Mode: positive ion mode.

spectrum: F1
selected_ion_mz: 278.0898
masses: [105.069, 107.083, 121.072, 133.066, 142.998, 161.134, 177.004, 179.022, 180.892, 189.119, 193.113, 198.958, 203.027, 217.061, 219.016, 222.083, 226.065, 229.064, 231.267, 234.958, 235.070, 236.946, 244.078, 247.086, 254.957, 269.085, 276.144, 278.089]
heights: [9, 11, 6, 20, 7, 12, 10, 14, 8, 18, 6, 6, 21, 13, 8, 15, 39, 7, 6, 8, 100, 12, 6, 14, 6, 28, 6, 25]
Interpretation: Small ions: 142.998 C5H3O5+. Formula: undetermined. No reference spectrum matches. Observed at 230 s.

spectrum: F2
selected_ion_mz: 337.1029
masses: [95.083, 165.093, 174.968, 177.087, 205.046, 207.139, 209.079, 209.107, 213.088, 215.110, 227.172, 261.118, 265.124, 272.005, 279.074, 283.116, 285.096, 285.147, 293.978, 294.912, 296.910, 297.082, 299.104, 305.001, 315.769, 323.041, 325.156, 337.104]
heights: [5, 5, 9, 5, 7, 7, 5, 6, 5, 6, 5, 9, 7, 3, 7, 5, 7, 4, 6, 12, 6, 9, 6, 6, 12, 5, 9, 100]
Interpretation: Ion formula C18H18NaO5+; adduct and structure open. This ion alone may not settle the call. Observed at 225 s.

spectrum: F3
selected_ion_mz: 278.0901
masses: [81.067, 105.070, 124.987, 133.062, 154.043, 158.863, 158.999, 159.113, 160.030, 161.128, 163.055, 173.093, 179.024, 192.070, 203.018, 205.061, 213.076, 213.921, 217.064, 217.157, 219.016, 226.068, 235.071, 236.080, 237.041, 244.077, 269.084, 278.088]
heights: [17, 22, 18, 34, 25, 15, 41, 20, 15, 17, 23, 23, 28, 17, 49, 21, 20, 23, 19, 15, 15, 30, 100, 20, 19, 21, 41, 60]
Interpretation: Neutral losses: C2H2O to 236.080, C3H9N to 219.016. Formula: undetermined. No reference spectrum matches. Observed at 229 s.

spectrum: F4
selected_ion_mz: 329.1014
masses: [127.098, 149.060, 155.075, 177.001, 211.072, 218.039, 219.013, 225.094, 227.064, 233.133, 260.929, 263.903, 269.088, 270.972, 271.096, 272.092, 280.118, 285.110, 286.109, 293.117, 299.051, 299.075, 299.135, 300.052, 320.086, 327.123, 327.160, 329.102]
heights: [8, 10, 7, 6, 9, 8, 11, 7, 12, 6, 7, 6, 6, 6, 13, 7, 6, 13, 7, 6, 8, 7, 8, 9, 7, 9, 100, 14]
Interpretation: Ion formula probably C18H17O6+. This scan alone may not settle the call. Much of the strong signal is not assigned to this ion. Observed at 227 s.

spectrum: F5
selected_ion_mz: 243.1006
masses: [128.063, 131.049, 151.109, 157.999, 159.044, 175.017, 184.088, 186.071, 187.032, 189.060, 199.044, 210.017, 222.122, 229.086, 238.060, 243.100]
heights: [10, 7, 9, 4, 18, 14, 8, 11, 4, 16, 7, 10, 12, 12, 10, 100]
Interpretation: Ion formula probably C15H15O3+. This scan alone may not settle the call. Observed at 233 s.

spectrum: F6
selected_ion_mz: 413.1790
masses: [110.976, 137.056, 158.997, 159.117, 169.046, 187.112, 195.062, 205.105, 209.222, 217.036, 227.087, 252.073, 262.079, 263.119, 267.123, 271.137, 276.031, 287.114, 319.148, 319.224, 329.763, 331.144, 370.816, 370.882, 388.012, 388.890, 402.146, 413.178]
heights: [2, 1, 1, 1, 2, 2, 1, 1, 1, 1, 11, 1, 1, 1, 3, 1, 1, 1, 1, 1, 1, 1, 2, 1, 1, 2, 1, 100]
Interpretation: C18H30NaO9+; most likely C18H30O9 as [M+Na]+. No structure assigned. This scan alone may not settle the call. Observed at 227 s.
Peaks: 137.056: C6H10NaO2+; 159.117: C12H15+; 169.046: C6H10NaO4+; 187.112: C13H15O+; 195.062: C8H12NaO4+; 205.105: C9H17O5+; 271.137: C10H23O8+; 287.114: C13H19O7+; 413.178: C18H30NaO9+ precursor

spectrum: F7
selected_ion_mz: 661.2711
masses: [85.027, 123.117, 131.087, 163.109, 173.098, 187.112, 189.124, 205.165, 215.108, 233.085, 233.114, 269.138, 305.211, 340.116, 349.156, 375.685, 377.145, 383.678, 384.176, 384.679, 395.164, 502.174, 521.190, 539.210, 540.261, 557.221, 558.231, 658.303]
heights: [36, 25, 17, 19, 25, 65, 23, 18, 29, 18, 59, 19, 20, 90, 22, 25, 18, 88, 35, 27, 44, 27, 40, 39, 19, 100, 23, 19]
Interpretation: Small ions: 123.117 C9H15+. Formula: undetermined. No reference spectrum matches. Observed at 234 s.

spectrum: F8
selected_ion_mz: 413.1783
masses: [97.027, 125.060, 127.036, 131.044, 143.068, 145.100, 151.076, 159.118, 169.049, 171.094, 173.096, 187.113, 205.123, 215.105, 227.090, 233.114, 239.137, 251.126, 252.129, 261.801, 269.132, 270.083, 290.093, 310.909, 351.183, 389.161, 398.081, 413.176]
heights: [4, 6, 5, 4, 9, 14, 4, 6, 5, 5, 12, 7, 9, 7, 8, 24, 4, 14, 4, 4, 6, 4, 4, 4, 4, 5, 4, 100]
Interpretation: Ion formula probably C20H29O9+. This scan alone may not settle the call. Observed at 230 s.

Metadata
Species: Citrus sinensis
MS platform: maXis 4G
Study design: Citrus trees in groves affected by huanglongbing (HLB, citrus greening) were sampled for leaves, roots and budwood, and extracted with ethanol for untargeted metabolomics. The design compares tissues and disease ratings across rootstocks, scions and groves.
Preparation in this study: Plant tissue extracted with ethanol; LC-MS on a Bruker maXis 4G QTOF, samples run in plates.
Genotype: rootstock: Swingle
Hlb disease rating: 3
Material: Leaf
Strain: Valencia
Dataset: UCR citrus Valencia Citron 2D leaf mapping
